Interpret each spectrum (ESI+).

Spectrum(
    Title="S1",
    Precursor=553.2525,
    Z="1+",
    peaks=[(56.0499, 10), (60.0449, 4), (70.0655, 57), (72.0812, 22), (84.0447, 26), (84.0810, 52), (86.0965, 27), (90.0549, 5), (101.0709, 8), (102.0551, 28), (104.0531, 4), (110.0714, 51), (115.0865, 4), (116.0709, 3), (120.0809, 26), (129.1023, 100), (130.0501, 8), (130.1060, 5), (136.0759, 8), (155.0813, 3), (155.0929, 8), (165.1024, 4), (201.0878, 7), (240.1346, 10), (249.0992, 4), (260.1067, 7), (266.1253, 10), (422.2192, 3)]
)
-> Best ion formula, uncertain: C23H37N8O6S+. A better scan would help confirm this. Eluted at 2.1 min.
Peak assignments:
  56.0499 = C3H6N+
  70.0655 = C4H8N+
  72.0812 = C4H10N+
  84.0447 = C4H6NO+
  84.0810 = C5H10N+
  86.0965 = C5H12N+
  90.0549 = C3H8NO2+
  101.0709 = C4H9N2O+
  102.0551 = C4H8NO2+
  104.0531 = C4H10NS+
  110.0714 = C5H8N3+
  120.0809 = C8H10N+
  130.0501 = C5H8NO3+
  136.0759 = C8H10NO+
  155.0929 = C6H11N4O+
  240.1346 = C11H18N3O3+
  249.0992 = C11H13N4O3+
  266.1253 = C11H16N5O3+

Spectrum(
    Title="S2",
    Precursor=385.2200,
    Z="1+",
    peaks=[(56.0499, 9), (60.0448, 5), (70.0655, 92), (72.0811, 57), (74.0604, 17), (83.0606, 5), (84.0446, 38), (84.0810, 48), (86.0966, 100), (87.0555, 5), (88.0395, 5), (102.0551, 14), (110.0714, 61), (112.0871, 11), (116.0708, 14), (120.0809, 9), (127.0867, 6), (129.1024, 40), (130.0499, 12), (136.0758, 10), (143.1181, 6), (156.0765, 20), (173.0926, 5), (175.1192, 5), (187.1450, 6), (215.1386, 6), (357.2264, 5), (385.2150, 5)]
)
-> Best ion formula, uncertain: C16H29N6O5+. This ion alone may not settle the call. Eluted at 2.1 min.
Peak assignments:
  56.0499 = C3H6N+
  60.0448 = C2H6NO+
  70.0655 = C4H8N+
  72.0811 = C4H10N+
  74.0604 = C3H8NO+
  83.0606 = C4H7N2+
  84.0446 = C4H6NO+
  84.0810 = C5H10N+
  86.0966 = C5H12N+
  87.0555 = C3H7N2O+
  88.0395 = C3H6NO2+
  102.0551 = C4H8NO2+
  110.0714 = C5H8N3+
  112.0871 = C5H10N3+
  116.0708 = C5H10NO2+
  120.0809 = C8H10N+
  127.0867 = C6H11N2O+
  130.0499 = C5H8NO3+
  136.0758 = C8H10NO+
  143.1181 = C7H15N2O+
  156.0765 = C6H10N3O2+
  173.0926 = C7H13N2O3+
  175.1192 = C6H15N4O2+
  187.1450 = C9H19N2O2+
  215.1386 = C10H19N2O3+
  357.2264 = C15H29N6O4+ loss of CO

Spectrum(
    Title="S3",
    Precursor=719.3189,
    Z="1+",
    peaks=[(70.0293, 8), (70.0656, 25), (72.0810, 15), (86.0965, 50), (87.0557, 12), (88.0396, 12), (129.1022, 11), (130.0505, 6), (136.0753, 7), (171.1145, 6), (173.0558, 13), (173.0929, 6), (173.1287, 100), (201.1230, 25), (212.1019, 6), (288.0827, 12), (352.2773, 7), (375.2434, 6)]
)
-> Best ion formula, uncertain: C28H47N8O14+. Eluted at 2.1 min.
Peak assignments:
  70.0293 = C3H4NO+
  70.0656 = C4H8N+
  72.0810 = C4H10N+
  86.0965 = C5H12N+
  87.0557 = C3H7N2O+
  88.0396 = C3H6NO2+
  130.0505 = C5H8NO3+
  136.0753 = C8H10NO+
  173.0558 = C6H9N2O4+
  173.0929 = C7H13N2O3+
  173.1287 = C8H17N2O2+
  201.1230 = C9H17N2O3+
  288.0827 = C10H14N3O7+

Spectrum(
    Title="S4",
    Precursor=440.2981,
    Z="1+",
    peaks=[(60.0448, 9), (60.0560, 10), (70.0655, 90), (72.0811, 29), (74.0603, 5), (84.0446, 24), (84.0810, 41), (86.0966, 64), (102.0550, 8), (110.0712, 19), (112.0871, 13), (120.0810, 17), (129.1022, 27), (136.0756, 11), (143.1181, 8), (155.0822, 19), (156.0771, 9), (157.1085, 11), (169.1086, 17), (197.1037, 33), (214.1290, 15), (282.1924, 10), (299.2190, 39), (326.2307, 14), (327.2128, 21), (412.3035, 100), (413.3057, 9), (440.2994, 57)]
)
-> Best ion formula, uncertain: C20H38N7O4+. This ion alone may not settle the call. Eluted at 2.2 min.
Peak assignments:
  60.0448 = C2H6NO+
  70.0655 = C4H8N+
  72.0811 = C4H10N+
  74.0603 = C3H8NO+
  84.0446 = C4H6NO+
  84.0810 = C5H10N+
  86.0966 = C5H12N+
  102.0550 = C4H8NO2+
  110.0712 = C5H8N3+
  112.0871 = C5H10N3+
  120.0810 = C8H10N+
  136.0756 = C8H10NO+
  143.1181 = C7H15N2O+
  155.0822 = C7H11N2O2+
  156.0771 = C6H10N3O2+
  157.1085 = C6H13N4O+
  169.1086 = C7H13N4O+
  197.1037 = C8H13N4O2+
  282.1924 = C13H24N5O2+
  299.2190 = C13H27N6O2+
  326.2307 = C14H28N7O2+
  327.2128 = C14H27N6O3+
  412.3035 = C19H38N7O3+ loss of CO
  440.2994 = C20H38N7O4+ (precursor)

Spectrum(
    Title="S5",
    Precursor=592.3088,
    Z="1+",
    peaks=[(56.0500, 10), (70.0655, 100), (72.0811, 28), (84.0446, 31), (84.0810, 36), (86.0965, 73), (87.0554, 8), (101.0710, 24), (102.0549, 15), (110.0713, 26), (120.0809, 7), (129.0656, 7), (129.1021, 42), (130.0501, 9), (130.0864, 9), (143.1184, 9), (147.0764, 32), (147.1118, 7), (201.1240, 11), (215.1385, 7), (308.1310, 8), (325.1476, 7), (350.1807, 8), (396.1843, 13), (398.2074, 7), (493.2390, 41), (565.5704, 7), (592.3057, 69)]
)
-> Ion C25H43N7NaO8+, likely [M+Na]+ of C25H43N7O8; structure open. This ion alone may not settle the call. Eluted at 2.2 min.
Peak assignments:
  56.0500 = C3H6N+
  70.0655 = C4H8N+
  72.0811 = C4H10N+
  84.0446 = C4H6NO+
  84.0810 = C5H10N+
  86.0965 = C5H12N+
  87.0554 = C3H7N2O+
  101.0710 = C4H9N2O+
  102.0549 = C4H8NO2+
  110.0713 = C5H8N3+
  120.0809 = C8H10N+
  129.0656 = C5H9N2O2+
  130.0501 = C5H8NO3+
  130.0864 = C6H12NO2+
  143.1184 = C7H15N2O+
  147.0764 = C5H11N2O3+
  201.1240 = C9H17N2O3+
  215.1385 = C10H19N2O3+
  398.2074 = C22H28N3O4+
  592.3057 = C25H43N7NaO8+ (precursor)

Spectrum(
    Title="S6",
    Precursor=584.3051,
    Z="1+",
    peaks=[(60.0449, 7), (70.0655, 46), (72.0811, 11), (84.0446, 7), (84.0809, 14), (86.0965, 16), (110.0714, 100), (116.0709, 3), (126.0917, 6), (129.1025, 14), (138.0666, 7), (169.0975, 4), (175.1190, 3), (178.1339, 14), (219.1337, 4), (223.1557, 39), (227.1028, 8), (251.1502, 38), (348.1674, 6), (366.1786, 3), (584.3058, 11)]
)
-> Best ion formula, uncertain: C25H42N7O9+. Eluted at 2.2 min.
Peak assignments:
  60.0449 = C2H6NO+
  70.0655 = C4H8N+
  72.0811 = C4H10N+
  84.0446 = C4H6NO+
  84.0809 = C5H10N+
  86.0965 = C5H12N+
  110.0714 = C5H8N3+
  126.0917 = C7H12NO+
  138.0666 = C6H8N3O+
  178.1339 = C10H16N3+
  223.1557 = C11H19N4O+
  227.1028 = C10H15N2O4+
  348.1674 = C16H22N5O4+
  584.3058 = C25H42N7O9+ (precursor)

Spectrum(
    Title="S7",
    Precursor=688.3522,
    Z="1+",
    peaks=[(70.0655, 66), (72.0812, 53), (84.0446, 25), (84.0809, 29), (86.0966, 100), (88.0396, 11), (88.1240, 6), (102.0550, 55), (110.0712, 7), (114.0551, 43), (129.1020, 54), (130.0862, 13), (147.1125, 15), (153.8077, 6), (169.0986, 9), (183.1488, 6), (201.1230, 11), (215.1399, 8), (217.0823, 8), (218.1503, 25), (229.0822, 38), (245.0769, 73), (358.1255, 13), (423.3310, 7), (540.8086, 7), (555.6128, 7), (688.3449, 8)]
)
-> Best ion formula, uncertain: C29H50N7O12+. Eluted at 2.2 min.
Peak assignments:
  70.0655 = C4H8N+
  72.0812 = C4H10N+
  84.0446 = C4H6NO+
  84.0809 = C5H10N+
  86.0966 = C5H12N+
  88.0396 = C3H6NO2+
  102.0550 = C4H8NO2+
  110.0712 = C5H8N3+
  114.0551 = C5H8NO2+
  130.0862 = C6H12NO2+
  147.1125 = C6H15N2O2+
  183.1488 = C10H19N2O+
  201.1230 = C9H17N2O3+
  215.1399 = C10H19N2O3+
  217.0823 = C8H13N2O5+
  218.1503 = C9H20N3O3+
  229.0822 = C9H13N2O5+
  245.0769 = C9H13N2O6+
  688.3449 = C29H50N7O12+ (precursor)

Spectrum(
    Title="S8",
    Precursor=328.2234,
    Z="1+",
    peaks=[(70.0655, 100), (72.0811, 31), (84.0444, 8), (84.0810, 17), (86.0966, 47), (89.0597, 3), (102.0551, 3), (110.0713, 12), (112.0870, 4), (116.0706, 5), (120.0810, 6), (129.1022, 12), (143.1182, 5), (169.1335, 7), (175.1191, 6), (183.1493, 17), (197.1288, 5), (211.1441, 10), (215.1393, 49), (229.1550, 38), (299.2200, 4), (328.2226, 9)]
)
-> [M+H]+ of C16H29N3O4; a weak lead is CCC(C)C(NC(=O)C1CCCN1C(=O)C(N)C(C)C)C(=O)O or something close to it. Eluted at 2.2 min.
Structure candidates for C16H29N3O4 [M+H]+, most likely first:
  Ile-Pro-Val, CCC(C)C(N)C(=O)N1CCCC1C(=O)NC(C(=O)O)C(C)C 28%
  Leu-Pro-Val, CC(C)CC(N)C(=O)N1CCCC1C(=O)NC(C(=O)O)C(C)C 10%
  CCC(C)C(NC(=O)C1CCCN1C(=O)C(N)C(C)C)C(=O)O 3%
  not listed 59%
Peak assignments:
  70.0655 = C4H8N+
  72.0811 = C4H10N+
  84.0444 = C4H6NO+
  84.0810 = C5H10N+
  86.0966 = C5H12N+
  110.0713 = C5H8N3+
  116.0706 = C5H10NO2+
  120.0810 = C8H10N+
  143.1182 = C7H15N2O+
  169.1335 = C9H17N2O+
  183.1493 = C10H19N2O+
  197.1288 = C10H17N2O2+
  211.1441 = C11H19N2O2+
  215.1393 = C10H19N2O3+
  229.1550 = C11H21N2O3+ loss of C5H9NO
  328.2226 = C16H30N3O4+ (precursor)

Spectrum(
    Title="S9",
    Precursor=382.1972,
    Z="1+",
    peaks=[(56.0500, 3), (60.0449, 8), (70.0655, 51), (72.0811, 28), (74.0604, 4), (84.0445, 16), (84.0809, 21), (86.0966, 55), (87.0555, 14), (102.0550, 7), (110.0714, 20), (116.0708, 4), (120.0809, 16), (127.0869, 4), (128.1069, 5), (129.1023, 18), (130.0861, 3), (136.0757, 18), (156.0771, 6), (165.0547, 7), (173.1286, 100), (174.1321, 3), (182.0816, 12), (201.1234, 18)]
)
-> Ion C18H28N3O6+, likely [M+H]+ of C18H27N3O6; structure open. Eluted at 2.2 min.
Structure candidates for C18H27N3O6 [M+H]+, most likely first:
  Ser-Leu-Tyr, CC(C)CC(NC(=O)C(N)CO)C(=O)NC(Cc1ccc(O)cc1)C(=O)O 30%
  Ser-Ile-Tyr, CCC(C)C(NC(=O)C(N)CO)C(=O)NC(Cc1ccc(O)cc1)C(=O)O 12%
  not listed 58%
Peak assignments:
  60.0449 = C2H6NO+
  70.0655 = C4H8N+
  72.0811 = C4H10N+
  84.0445 = C4H6NO+
  84.0809 = C5H10N+
  86.0966 = C5H12N+
  87.0555 = C3H7N2O+
  102.0550 = C4H8NO2+
  110.0714 = C5H8N3+
  116.0708 = C5H10NO2+
  120.0809 = C8H10N+
  127.0869 = C6H11N2O+
  128.1069 = C7H14NO+
  136.0757 = C8H10NO+
  156.0771 = C6H10N3O2+
  165.0547 = C9H9O3+
  173.1286 = C8H17N2O2+
  182.0816 = C9H12NO3+
  201.1234 = C9H17N2O3+

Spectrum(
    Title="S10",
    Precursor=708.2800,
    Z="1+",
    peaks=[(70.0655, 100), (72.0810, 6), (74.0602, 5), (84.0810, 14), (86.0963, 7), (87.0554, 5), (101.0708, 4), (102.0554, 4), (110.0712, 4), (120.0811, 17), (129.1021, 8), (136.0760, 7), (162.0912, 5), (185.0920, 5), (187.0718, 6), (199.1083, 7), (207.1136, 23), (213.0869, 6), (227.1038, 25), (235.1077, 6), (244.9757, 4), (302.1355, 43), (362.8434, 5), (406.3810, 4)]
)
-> Low-mass fragments fit 136.0760 C8H10NO+, 120.0811 C8H10N+, 87.0554 C3H7N2O+, 86.0963 C5H12N+, 84.0810 C5H10N+, 72.0810 C4H10N+, 70.0655 C4H8N+. Often a marker: 120.0811 (phenylalanine immonium), 70.0655 (proline immonium); isomers are possible. Formula candidates: C33H46N3O12S+ 0.10. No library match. Eluted at 2.2 min.

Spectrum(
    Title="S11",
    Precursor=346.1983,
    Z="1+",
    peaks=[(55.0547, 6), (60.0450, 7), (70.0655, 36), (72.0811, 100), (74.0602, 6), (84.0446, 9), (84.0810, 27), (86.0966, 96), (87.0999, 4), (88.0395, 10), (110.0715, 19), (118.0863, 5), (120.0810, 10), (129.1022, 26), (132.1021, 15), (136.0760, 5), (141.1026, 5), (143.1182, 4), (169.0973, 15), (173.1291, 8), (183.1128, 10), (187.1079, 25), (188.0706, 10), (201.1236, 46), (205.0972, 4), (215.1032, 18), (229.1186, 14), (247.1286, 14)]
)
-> [M+H]+ of C15H27N3O6; a weak lead is Leu-Asp-Val, CC(C)CC(N)C(=O)NC(CC(=O)O)C(=O)NC(C(=O)O)C(C)C or something close to it. Eluted at 2.2 min.
Peak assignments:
  55.0547 = C4H7+
  60.0450 = C2H6NO+
  70.0655 = C4H8N+
  72.0811 = C4H10N+
  74.0602 = C3H8NO+
  84.0446 = C4H6NO+
  84.0810 = C5H10N+
  86.0966 = C5H12N+
  88.0395 = C3H6NO2+
  110.0715 = C5H8N3+
  118.0863 = C5H12NO2+
  120.0810 = C8H10N+
  132.1021 = C6H14NO2+
  136.0760 = C8H10NO+
  141.1026 = C7H13N2O+
  143.1182 = C7H15N2O+
  169.0973 = C8H13N2O2+
  173.1291 = C8H17N2O2+
  183.1128 = C9H15N2O2+
  187.1079 = C8H15N2O3+
  188.0706 = C11H10NO2+
  201.1236 = C9H17N2O3+
  215.1032 = C9H15N2O4+
  229.1186 = C10H17N2O4+
  247.1286 = C10H19N2O5+ loss of C5H9NO

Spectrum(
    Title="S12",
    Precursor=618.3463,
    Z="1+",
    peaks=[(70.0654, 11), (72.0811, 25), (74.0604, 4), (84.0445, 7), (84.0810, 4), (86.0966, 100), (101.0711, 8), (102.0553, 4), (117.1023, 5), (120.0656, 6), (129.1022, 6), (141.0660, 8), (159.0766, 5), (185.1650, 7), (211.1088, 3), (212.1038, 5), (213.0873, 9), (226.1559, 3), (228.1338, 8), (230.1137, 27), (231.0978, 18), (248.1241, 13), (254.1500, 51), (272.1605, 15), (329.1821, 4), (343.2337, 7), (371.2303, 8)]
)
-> Best ion formula, uncertain: C26H48N7O10+. Eluted at 2.3 min.
Structure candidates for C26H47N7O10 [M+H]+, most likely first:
  CC(C)CC(NC(=O)C(NC(=O)CN)C(C)O)C(=O)NC(C(=O)NC(CCC(N)=O)C(=O)NC(C(=O)O)C(C)O)C(C)C (in silico) 12%
  not listed 88%
Peak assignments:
  70.0654 = C4H8N+
  72.0811 = C4H10N+
  84.0445 = C4H6NO+
  86.0966 = C5H12N+
  101.0711 = C4H9N2O+
  117.1023 = C5H13N2O+
  120.0656 = C4H10NO3+
  141.0660 = C6H9N2O2+
  159.0766 = C6H11N2O3+
  185.1650 = C10H21N2O+
  212.1038 = C9H14N3O3+
  213.0873 = C9H13N2O4+
  228.1338 = C10H18N3O3+
  230.1137 = C9H16N3O4+
  231.0978 = C9H15N2O5+
  248.1241 = C9H18N3O5+
  254.1500 = C12H20N3O3+
  272.1605 = C12H22N3O4+
  343.2337 = C16H31N4O4+
  371.2303 = C17H31N4O5+

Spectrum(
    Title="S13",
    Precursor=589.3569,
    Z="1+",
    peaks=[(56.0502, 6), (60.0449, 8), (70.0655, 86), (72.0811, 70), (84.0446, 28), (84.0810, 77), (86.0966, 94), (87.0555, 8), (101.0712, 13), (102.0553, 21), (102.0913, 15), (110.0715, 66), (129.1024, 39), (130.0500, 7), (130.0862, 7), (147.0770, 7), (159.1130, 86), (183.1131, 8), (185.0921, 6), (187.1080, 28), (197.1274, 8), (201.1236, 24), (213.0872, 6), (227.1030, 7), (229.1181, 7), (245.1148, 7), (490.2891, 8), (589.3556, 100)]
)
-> Low-mass fragments fit 159.1130 C7H15N2O2+, 147.0770 C5H11N2O3+, 130.0862 C6H12NO2+, 130.0500 C5H8NO3+, 110.0715 C5H8N3+, 102.0913 C5H12NO+, 102.0553 C4H8NO2+, 101.0712 C4H9N2O+, 87.0555 C3H7N2O+, 86.0966 C5H12N+, 84.0810 C5H10N+, 84.0446 C4H6NO+, 72.0811 C4H10N+, 70.0655 C4H8N+, 60.0449 C2H6NO+, 56.0502 C3H6N+. Often a marker: 110.0715 (histidine immonium), 86.0966 (leucine or isoleucine immonium), 84.0810 (lysine or pipecolate immonium); isomers are possible. No confident formula. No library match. Eluted at 2.3 min.

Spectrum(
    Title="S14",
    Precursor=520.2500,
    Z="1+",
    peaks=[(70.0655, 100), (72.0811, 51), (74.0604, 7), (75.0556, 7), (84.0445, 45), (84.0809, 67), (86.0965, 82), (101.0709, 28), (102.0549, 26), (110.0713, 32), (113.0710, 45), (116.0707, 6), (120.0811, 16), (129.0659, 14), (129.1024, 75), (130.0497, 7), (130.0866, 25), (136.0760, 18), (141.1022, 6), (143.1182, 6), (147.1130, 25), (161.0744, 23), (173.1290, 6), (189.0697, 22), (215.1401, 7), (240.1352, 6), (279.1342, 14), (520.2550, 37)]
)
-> Ion C21H35N7NaO7+, likely [M+Na]+ of C21H35N7O7; structure open. This ion alone may not settle the call. Eluted at 2.3 min.
Peak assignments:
  70.0655 = C4H8N+
  72.0811 = C4H10N+
  74.0604 = C3H8NO+
  75.0556 = C2H7N2O+
  84.0445 = C4H6NO+
  84.0809 = C5H10N+
  86.0965 = C5H12N+
  101.0709 = C4H9N2O+
  102.0549 = C4H8NO2+
  110.0713 = C5H8N3+
  113.0710 = C5H9N2O+
  116.0707 = C5H10NO2+
  120.0811 = C8H10N+
  129.0659 = C5H9N2O2+
  130.0497 = C5H8NO3+
  130.0866 = C6H12NO2+
  136.0760 = C8H10NO+
  141.1022 = C7H13N2O+
  143.1182 = C7H15N2O+
  147.1130 = C6H15N2O2+
  173.1290 = C8H17N2O2+
  189.0697 = C15H9+
  520.2550 = C21H35N7NaO7+ (precursor)

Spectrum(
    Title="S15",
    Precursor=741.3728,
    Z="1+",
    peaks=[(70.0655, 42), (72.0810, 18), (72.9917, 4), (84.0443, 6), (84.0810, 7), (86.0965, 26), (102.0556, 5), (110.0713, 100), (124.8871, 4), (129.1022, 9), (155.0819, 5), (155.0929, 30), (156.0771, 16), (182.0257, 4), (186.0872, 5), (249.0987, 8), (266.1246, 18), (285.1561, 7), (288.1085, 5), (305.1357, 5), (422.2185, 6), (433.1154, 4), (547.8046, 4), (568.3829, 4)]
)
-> Ion C31H53N10O9S+, likely [M+H]+ of C31H52N10O9S; structure open. Eluted at 2.3 min.
Peak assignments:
  70.0655 = C4H8N+
  72.0810 = C4H10N+
  84.0443 = C4H6NO+
  84.0810 = C5H10N+
  86.0965 = C5H12N+
  102.0556 = C4H8NO2+
  110.0713 = C5H8N3+
  155.0819 = C7H11N2O2+
  155.0929 = C6H11N4O+
  156.0771 = C6H10N3O2+
  186.0872 = C7H12N3O3+
  568.3829 = C27H50N7O6+

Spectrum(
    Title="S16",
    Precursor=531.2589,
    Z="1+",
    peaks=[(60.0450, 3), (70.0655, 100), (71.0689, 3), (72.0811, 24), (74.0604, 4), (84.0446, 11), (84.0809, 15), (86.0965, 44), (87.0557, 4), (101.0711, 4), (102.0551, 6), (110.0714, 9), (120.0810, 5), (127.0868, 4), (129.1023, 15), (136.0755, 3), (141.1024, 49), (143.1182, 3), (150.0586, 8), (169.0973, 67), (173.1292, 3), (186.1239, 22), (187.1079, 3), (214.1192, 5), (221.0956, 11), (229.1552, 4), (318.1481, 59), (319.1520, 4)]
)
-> Best ion formula, uncertain: C22H39N6O7S+. Eluted at 2.4 min.
Structure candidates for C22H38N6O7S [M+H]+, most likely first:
  CSCCC(NC(=O)C(C)NC(=O)C1CCCN1C(=O)C(NC(=O)C(N)CC(N)=O)C(C)C)C(=O)O (in silico) 17%
  not listed 83%
Peak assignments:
  70.0655 = C4H8N+
  72.0811 = C4H10N+
  74.0604 = C3H8NO+
  84.0446 = C4H6NO+
  84.0809 = C5H10N+
  86.0965 = C5H12N+
  101.0711 = C4H9N2O+
  102.0551 = C4H8NO2+
  110.0714 = C5H8N3+
  120.0810 = C8H10N+
  127.0868 = C6H11N2O+
  141.1024 = C7H13N2O+
  150.0586 = C5H12NO2S+
  169.0973 = C8H13N2O2+
  186.1239 = C8H16N3O2+
  214.1192 = C9H16N3O3+
  229.1552 = C11H21N2O3+

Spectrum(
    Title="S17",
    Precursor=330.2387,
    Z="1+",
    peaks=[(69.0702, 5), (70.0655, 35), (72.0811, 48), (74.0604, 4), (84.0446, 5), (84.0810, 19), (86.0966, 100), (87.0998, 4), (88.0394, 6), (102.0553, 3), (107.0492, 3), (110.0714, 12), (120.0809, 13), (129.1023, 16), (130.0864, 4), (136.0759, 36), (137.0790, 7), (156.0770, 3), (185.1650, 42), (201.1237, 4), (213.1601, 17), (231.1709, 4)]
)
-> Ion C16H32N3O4+, likely [M+H]+ of C16H31N3O4; structure open. Eluted at 2.4 min.
Structure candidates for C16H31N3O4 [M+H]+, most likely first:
  Leu-Val-Val, CC(C)CC(N)C(=O)NC(C(=O)NC(C(=O)O)C(C)C)C(C)C 11%
  Ile-Val-Val, CCC(C)C(N)C(=O)NC(C(=O)NC(C(=O)O)C(C)C)C(C)C 5%
  Val-Ile-Val, CCC(C)C(NC(=O)C(N)C(C)C)C(=O)NC(C(=O)O)C(C)C 5%
  Val-Leu-Val, CC(C)CC(NC(=O)C(N)C(C)C)C(=O)NC(C(=O)O)C(C)C 3%
  not listed 76%
Peak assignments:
  69.0702 = C5H9+
  70.0655 = C4H8N+
  72.0811 = C4H10N+
  74.0604 = C3H8NO+
  84.0446 = C4H6NO+
  84.0810 = C5H10N+
  86.0966 = C5H12N+
  88.0394 = C3H6NO2+
  110.0714 = C5H8N3+
  120.0809 = C8H10N+
  130.0864 = C6H12NO2+
  136.0759 = C8H10NO+
  185.1650 = C10H21N2O+
  213.1601 = C11H21N2O2+

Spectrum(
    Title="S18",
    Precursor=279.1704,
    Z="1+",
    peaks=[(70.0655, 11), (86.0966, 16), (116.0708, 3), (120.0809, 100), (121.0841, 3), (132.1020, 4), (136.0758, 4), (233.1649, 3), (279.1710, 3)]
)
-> [M+H]+ of C15H22N2O3; a weak lead is H-Leu-Phe-OH, CC(C)CC(N)C(=O)NC(Cc1ccccc1)C(=O)O or something close to it. Eluted at 2.4 min.
Structure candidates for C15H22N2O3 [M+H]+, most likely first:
  H-Leu-Phe-OH, CC(C)CC(N)C(=O)NC(Cc1ccccc1)C(=O)O 31%
  Phenylalanylisoleucine, CCC(C)C(NC(=O)C(N)Cc1ccccc1)C(=O)O 11%
  H-Ile-Phe, CCC(C)C(N)C(=O)NC(Cc1ccccc1)C(=O)O 8%
  H-Phe-Leu-OH, CC(C)CC(NC(=O)C(N)Cc1ccccc1)C(=O)O 3%
  not listed 47%
Peak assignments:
  70.0655 = C4H8N+
  86.0966 = C5H12N+
  120.0809 = C8H10N+
  136.0758 = C8H10NO+
  279.1710 = C15H23N2O3+ (precursor)

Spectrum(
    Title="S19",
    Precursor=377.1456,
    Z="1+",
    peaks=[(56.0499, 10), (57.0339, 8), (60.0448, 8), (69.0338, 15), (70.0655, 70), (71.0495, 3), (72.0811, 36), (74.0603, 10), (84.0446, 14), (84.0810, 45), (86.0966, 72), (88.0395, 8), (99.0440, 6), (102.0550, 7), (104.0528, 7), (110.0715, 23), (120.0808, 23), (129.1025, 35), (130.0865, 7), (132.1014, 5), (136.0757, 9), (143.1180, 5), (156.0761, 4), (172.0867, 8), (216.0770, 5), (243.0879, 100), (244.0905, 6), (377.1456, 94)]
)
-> Likely Riboflavin, Cc1cc2nc3c(=O)[nH]c(=O)nc-3n(CC(O)C(O)C(O)CO)c2cc1C (C17H20N4O6, [M+H]+). Eluted at 2.5 min.
Structure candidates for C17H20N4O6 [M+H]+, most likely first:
  Riboflavin, Cc1cc2nc3c(=O)[nH]c(=O)nc-3n(CC(O)C(O)C(O)CO)c2cc1C 86%
  not listed 14%
Peak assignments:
  56.0499 = C3H6N+
  57.0339 = C3H5O+
  60.0448 = C2H6NO+
  69.0338 = C4H5O+
  70.0655 = C4H8N+
  72.0811 = C4H10N+
  74.0603 = C3H8NO+
  84.0446 = C4H6NO+
  84.0810 = C5H10N+
  86.0966 = C5H12N+
  88.0395 = C3H6NO2+
  99.0440 = C5H7O2+
  102.0550 = C4H8NO2+
  110.0715 = C5H8N3+
  120.0808 = C8H10N+
  130.0865 = C6H12NO2+
  132.1014 = C6H14NO2+
  136.0757 = C8H10NO+
  143.1180 = C7H15N2O+
  156.0761 = C6H10N3O2+
  172.0867 = C10H10N3+
  216.0770 = C11H10N3O2+
  243.0879 = C12H11N4O2+
  377.1456 = C17H21N4O6+ (precursor)

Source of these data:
Species: Mus musculus
Mass spectrometer: Q Exactive
Method: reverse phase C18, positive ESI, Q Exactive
Extract: methanol-water (1:1)
Title: ABX 3D Mouse Plates 1-16
